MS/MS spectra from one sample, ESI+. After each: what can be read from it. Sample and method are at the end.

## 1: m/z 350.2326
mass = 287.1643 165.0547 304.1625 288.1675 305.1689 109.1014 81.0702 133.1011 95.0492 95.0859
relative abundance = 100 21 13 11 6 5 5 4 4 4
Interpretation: Best ion formula, uncertain: C20H32NO4+. Another ion of the same compound would help confirm this. Observed at 320 s.

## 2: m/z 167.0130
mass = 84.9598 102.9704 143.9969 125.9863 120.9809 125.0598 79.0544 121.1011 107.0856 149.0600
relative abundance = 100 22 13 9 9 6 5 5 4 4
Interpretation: Reads as inorganic or metal-containing ion. Observed at 321 s.

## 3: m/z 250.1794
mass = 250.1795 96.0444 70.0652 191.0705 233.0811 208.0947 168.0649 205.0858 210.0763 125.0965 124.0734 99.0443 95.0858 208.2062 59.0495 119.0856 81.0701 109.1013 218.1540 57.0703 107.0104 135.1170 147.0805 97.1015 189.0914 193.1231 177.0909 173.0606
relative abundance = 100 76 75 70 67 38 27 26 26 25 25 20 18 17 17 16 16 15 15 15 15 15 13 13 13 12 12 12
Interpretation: Losses from the precursor: CH4O to 218.1540. Main product ions: 96.0444 C5H6NO+, 70.0652 C4H8N+. C15H24NO2+; most likely C15H23NO2 as [M+H]+. No structure assigned. Observed at 336 s.
Chance of each structure for C15H23NO2 [M+H]+: 1-(2,3-dihydro-1H-pyrrol-1-yl)-2-methyldec-8-ene-1,3-dione, CC=CCCCCC(=O)C(C)C(=O)N1C=CCC1: 45%; CC=CCCCCC1=C(C)C(=O)N2CCCC2O1: 5%; other: 50%

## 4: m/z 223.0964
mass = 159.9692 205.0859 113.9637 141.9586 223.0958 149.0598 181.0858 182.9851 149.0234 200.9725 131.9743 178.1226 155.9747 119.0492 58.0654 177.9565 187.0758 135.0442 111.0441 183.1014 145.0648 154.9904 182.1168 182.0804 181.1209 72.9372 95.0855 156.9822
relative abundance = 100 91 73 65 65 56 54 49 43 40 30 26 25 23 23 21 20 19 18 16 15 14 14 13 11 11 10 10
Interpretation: Losses from the precursor: H2O to 205.0859, 2 H2O to 187.0758, C2H2O to 181.0858. Assigned ions: 205.0859 C12H13O3+, 181.0858 C10H13O3+, 149.0598 C9H9O2+, 149.0234 C8H5O3+. C12H15O4+; most likely C12H14O4 as [M+H]+. No structure assigned. Observed at 325 s.

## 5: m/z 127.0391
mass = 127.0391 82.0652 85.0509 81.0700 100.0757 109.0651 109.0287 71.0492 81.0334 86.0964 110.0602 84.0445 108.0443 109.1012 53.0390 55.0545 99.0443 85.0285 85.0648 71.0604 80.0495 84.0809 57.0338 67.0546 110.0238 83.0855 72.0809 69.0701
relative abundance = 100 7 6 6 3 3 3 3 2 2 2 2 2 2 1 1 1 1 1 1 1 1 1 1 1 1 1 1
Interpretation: Losses from the precursor: H2O to 109.0287, CO to 99.0443, CH2O2 to 81.0334, C2H2O3 to 53.0390. Fragments with one fitting formula: 109.0287 C6H5O2+, 81.0334 C5H5O+, 71.0492 C4H7O+, 55.0545 C4H7+, 53.0390 C4H5+. Formula: undetermined. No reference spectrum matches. Observed at 331 s.

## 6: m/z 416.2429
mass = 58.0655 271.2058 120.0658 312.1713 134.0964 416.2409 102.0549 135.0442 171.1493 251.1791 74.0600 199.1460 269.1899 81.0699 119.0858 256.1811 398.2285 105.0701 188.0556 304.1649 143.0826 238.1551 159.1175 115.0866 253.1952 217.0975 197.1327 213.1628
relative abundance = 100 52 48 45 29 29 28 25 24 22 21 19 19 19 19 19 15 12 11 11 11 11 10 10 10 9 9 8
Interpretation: C24H34NO5+; most likely C24H33NO5 as [M+H]+. No structure assigned. This scan alone may not settle the call. Observed at 326 s.

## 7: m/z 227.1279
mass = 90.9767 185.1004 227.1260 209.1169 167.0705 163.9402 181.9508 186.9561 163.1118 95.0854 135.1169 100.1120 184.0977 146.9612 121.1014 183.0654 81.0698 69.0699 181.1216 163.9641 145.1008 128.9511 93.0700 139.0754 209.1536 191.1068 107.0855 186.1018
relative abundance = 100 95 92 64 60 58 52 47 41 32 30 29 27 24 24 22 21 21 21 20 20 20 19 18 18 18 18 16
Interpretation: Losses from the precursor: H2O to 209.1169, CH2O2 + H2O to 163.1118, C5H8O4 to 95.0854, C6H10O4 to 81.0698. Fragments with one fitting formula: 167.0705 C9H11O3+, 163.1118 C11H15O+, 135.1169 C10H15+, 121.1014 C9H13+, 95.0854 C7H11+. Formula: undetermined. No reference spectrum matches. Observed at 323 s.

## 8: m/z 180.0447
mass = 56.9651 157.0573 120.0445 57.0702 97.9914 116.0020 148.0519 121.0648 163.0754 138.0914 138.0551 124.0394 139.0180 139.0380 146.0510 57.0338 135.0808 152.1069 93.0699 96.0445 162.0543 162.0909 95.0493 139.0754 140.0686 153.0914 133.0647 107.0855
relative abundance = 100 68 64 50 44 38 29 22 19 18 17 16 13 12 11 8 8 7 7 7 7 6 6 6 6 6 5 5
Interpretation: Probably not a sample metabolite as such: calcium adduct ion, CaC6H10N3O+. This scan alone may not settle the call. Observed at 321 s.

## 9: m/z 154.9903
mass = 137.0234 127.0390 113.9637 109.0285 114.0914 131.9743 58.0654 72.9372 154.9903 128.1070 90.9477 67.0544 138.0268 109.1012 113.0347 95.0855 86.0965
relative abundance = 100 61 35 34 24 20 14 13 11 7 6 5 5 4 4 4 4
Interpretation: Probably not a sample metabolite as such: iron adduct ion, FeC4H7N2O+. This scan alone may not settle the call. Observed at 338 s.

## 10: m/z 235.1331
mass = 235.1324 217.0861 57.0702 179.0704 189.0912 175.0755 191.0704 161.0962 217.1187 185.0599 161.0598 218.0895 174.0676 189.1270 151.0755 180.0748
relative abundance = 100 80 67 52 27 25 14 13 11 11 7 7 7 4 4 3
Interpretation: Losses from the precursor: C2H6O to 189.0912, C4H8 to 179.0704. Fragments: 189.0912 C12H13O2+, 179.0704 C10H11O3+, 175.0755 C11H11O2+, 57.0702 C4H9+. The ion is C14H19O3+. Observed at 329 s.
Chance of each structure for C14H18O3 [M+H]+: Stiripentol, CC(C)(C)C(O)C=Cc1ccc2c(c1)OCO2: 15%; other: 85%

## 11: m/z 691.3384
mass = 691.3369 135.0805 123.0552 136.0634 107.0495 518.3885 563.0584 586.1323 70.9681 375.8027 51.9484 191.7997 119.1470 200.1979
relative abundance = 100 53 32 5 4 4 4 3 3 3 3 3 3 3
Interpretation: Fragments with one fitting formula: 135.0805 C9H11O+, 123.0552 C6H7N2O+, 107.0495 C7H7O+. Formula: undetermined. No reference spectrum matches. Observed at 336 s.

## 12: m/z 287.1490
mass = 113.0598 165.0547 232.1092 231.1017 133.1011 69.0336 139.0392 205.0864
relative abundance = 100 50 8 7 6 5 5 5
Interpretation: Tentatively C=C(C)C(=O)OCCOCCOCCOC(=O)C(=C)C (C14H22O6, [M+H]+). Observed at 338 s.
Chance of each structure for C14H22O6 [M+H]+: C=C(C)C(=O)OCCOCCOCCOC(=O)C(=C)C: 67%; other: 33%

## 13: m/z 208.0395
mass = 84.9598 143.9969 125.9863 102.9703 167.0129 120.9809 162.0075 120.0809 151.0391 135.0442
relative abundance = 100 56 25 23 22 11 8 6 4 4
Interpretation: Probably not a sample metabolite as such: calcium adduct ion, CaC7H10N3O2+. Observed at 331 s.

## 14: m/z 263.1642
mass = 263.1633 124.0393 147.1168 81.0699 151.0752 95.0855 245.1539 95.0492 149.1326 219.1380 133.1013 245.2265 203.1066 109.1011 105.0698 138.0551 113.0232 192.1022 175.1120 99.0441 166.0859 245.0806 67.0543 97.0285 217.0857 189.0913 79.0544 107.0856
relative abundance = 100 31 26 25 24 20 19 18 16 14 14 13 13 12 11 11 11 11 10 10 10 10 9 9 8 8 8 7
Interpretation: Losses from the precursor: H2O to 245.1539. The ion is C16H23O3+. Observed at 325 s.
Chance of each structure for C16H24O4 [M+H-H2O]+: CC1CCCC=CC2CC(O)CC2C(O)C=CC(=O)O1: 28%; other: 72%

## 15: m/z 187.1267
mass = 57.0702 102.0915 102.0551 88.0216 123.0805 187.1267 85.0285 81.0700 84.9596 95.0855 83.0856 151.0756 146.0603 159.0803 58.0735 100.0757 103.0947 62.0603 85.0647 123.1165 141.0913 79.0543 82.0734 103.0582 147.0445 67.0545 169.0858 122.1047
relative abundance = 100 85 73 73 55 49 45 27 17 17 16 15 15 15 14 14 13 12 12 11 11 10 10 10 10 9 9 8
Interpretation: Best ion formula, uncertain: C9H19N2S+. The call may need more than this one scan. Some main peaks are unassigned, so the spectrum may be mixed. Observed at 327 s.

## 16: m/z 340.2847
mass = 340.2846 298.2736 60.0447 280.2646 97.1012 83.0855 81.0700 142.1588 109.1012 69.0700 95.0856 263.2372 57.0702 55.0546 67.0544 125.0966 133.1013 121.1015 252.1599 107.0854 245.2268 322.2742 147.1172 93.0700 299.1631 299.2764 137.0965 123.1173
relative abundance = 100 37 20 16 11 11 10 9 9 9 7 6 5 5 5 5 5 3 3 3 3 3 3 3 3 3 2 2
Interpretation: Losses from the precursor: C2H2O to 298.2736, C2H4O2 to 280.2646. C20H38NO3+; most likely C20H37NO3 as [M+H]+. No structure assigned. Observed at 324 s.

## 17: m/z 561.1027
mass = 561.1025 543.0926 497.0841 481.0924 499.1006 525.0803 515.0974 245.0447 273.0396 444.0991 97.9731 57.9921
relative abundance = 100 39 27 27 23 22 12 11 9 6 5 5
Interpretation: Losses from the precursor: H2O to 543.0926, CH2O2 to 515.0974. C29H21O12+; most likely C29H20O12 as [M+H]+. No structure assigned. Observed at 338 s.

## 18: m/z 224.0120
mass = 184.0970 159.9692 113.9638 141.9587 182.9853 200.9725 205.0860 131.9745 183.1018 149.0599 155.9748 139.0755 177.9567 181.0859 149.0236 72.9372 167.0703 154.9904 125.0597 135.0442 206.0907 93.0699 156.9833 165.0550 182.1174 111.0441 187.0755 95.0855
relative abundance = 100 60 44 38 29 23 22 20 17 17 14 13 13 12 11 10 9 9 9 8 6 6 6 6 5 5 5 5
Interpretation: Probably not a sample metabolite as such: iron adduct ion, FeC7H10N3O2+. Observed at 328 s.

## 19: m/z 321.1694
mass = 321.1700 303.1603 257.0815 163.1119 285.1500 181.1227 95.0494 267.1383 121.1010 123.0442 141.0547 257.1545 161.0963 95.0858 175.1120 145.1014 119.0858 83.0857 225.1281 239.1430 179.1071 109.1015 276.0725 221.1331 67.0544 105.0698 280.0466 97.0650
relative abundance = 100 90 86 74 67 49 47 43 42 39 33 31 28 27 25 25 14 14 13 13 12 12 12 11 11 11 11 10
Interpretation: Losses from the precursor: 3 H2O to 267.1383, CH2O2 + H2O to 257.1545, C6H10O4 to 175.1120. Peaks explained: 267.1383 C18H19O2+, 181.1227 C11H17O2+, 163.1119 C11H15O+, 123.0442 C7H7O2+, 121.1010 C9H13+, 95.0494 C6H7O+. C18H25O5+; most likely C18H24O5 as [M+H]+. No structure assigned. Observed at 334 s.

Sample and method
MS platform: Q Exactive
Preparation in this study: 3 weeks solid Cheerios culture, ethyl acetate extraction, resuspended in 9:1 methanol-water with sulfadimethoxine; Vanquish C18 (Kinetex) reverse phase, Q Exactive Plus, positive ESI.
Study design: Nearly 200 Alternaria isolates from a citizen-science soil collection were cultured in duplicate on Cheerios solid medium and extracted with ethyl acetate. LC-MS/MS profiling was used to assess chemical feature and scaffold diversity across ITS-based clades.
Time: 3 weeks
Extract: ethyl acetate
Run type: medium control
Method: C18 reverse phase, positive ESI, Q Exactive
Material: fungal culture extract
Data set: Chemical and Genetic Fungal Diversity
Keywords: LCMS, ALTERNARIA
